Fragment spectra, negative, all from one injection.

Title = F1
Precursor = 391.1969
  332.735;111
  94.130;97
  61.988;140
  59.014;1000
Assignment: Ion formula probably C18H31O9-. Confidence 0.54. The spectrum may be mixed. Retention 26.3 min. CE 30.
Peak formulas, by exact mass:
  59.014 C2H3O2-

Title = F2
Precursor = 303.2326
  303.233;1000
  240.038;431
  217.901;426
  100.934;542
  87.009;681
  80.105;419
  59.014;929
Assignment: Ion formula probably C20H31O2-. Some main peaks are unassigned, so the spectrum may be mixed. The spectrum may be mixed. Retention 26.2 min. CE 30.

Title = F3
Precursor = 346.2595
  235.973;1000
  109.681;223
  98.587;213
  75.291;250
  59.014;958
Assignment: Ion formula probably C18H36NO5-. Some main peaks are unassigned, so the spectrum may be mixed. Retention 26.3 min. CE 30.

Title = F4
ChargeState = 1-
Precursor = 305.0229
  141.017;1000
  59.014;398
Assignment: Likely salt cluster ion: C8H12O8Na3-. Confidence 0.97. Retention 26.3 min. CE 30.

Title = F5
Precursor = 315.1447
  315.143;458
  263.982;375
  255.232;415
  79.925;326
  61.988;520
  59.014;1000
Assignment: Ion formula probably C15H23O7-. A better scan would help confirm this. Some main peaks are unassigned, so the spectrum may be mixed. The spectrum may be mixed. Retention 26.3 min. CE 30.

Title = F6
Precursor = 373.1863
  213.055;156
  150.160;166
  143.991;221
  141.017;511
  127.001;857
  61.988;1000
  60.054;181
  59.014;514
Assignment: Ion formula probably C18H29O8-. A better scan would help confirm this. Some main peaks are unassigned, so the spectrum may be mixed. The spectrum may be mixed. Retention 26.3 min. CE 30.

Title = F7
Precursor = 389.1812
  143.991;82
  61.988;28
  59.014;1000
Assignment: Ion formula probably C18H29O9-. A better scan would help confirm this. Confidence 0.81. The spectrum may be mixed. Retention 26.3 min. CE 30.
Peak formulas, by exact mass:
  59.014 C2H3O2-

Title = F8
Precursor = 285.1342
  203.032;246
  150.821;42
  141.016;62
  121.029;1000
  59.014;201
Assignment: Ion formula probably C14H21O6-. Confidence 0.55. The spectrum may be mixed. Retention 26.3 min. CE 30.
Peak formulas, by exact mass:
  59.014 C2H3O2-
  121.029 C7H5O2-

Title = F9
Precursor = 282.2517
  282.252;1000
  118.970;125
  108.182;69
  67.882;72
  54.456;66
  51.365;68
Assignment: Ion formula probably C18H33O2-. The selected precursor is its M+1 isotope peak. Retention 26.2 min. CE 30.

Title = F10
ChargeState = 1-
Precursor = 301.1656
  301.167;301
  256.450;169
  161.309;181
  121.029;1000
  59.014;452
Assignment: Composition C15H25O6-; not identified further. Confidence 0.99. The spectrum may be mixed. Retention 26.3 min. CE 30.
Peak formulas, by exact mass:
  59.014 C2H3O2-
  121.029 C7H5O2-
  301.167 precursor

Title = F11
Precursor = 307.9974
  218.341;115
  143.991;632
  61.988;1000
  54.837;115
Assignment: Likely salt cluster ion: C6H9NO9Na3-. Confidence 0.97. Retention 26.3 min. CE 30.

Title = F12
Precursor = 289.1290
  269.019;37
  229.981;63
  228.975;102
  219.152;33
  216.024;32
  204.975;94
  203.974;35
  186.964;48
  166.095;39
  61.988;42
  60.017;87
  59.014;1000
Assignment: Composition C13H21O7-; not identified further. A better scan would help confirm this. Confidence 0.90. The spectrum may be mixed. Retention 26.3 min. CE 30.
Peak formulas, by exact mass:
  59.014 C2H3O2-

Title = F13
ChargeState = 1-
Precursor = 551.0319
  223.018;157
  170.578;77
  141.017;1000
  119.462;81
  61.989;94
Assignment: Likely salt cluster ion: C14H21O14Na6-. Confidence 0.94. Retention 26.3 min. CE 30.

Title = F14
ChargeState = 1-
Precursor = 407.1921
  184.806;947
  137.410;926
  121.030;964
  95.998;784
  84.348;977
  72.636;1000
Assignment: Ion formula probably C18H31O10-. A better scan would help confirm this. Some main peaks are unassigned, so the spectrum may be mixed. Retention 26.3 min. CE 30.

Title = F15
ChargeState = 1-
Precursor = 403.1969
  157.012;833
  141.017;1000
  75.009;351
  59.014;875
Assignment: Ion formula probably C19H31O9-. This ion alone may not settle the call. Some main peaks are unassigned, so the spectrum may be mixed. The spectrum may be mixed. Retention 26.3 min. CE 30.

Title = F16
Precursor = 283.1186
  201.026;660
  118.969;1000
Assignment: Ion formula probably C14H19O6-. This ion alone may not settle the call. The spectrum may be mixed. Retention 26.3 min. CE 30.

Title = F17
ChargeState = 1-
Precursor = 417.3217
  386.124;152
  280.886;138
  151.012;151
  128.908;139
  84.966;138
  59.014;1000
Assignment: Ion formula probably C23H45O6-. Confidence 0.65. The spectrum may be mixed. Retention 26.3 min. CE 30.
Peak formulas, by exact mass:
  59.014 C2H3O2-

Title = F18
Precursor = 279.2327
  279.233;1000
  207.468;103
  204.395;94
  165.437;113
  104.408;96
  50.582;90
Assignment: Composition C18H31O2-; not identified further. A better scan would help confirm this. Retention 26.2 min. CE 30.

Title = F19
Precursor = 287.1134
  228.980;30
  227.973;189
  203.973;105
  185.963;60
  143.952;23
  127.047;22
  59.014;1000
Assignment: Composition C13H19O7-; not identified further. A better scan would help confirm this. Confidence 0.92. The spectrum may be mixed. Retention 26.3 min. CE 30.
Peak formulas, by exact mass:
  59.014 C2H3O2-

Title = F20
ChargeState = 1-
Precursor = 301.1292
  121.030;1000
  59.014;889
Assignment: Ion formula probably C14H21O7-. Confidence 0.63. The spectrum may be mixed. Retention 26.3 min. CE 30.
Peak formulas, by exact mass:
  59.014 C2H3O2-
  121.030 C7H5O2-

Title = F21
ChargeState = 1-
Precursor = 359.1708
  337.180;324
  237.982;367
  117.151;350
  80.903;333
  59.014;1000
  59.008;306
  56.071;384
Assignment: Ion formula probably C17H27O8-. A better scan would help confirm this. Some main peaks are unassigned, so the spectrum may be mixed. The spectrum may be mixed. Retention 26.3 min. CE 30.

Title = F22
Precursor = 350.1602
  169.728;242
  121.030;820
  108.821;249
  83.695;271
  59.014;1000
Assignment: Ion formula probably C18H24NO6-. Confidence 0.81. The spectrum may be mixed. Retention 26.3 min. CE 30.
Peak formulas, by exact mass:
  59.014 C2H3O2-
  121.030 C7H5O2-

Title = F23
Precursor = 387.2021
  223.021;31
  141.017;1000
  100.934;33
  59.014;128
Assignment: Ion formula probably C19H31O8-. This ion alone may not settle the call. Some main peaks are unassigned, so the spectrum may be mixed. The spectrum may be mixed. Retention 26.3 min. CE 30.

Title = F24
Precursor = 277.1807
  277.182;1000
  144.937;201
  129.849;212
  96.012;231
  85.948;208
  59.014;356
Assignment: Ion formula probably C17H25O3-. Retention 26.3 min. CE 30.

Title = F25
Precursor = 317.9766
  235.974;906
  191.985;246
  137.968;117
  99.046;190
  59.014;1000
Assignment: Likely salt cluster ion: C6H11NO8PNaK-. A better scan would help confirm this. Confidence 0.93. Retention 26.3 min. CE 30.

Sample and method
Source: Caenorhabditis elegans
Acquired on: Thermo Orbitrap ID-X Tribrid
Run details: method: negative mode lipidomics, C18; genotype: osm-8(dr170) mutant; time: day 1 adult; material: whole worms (day 1 adults); medium: NGM plates with OP50, 51 mM NaCl; sample source: C.Elegans tissue
Title: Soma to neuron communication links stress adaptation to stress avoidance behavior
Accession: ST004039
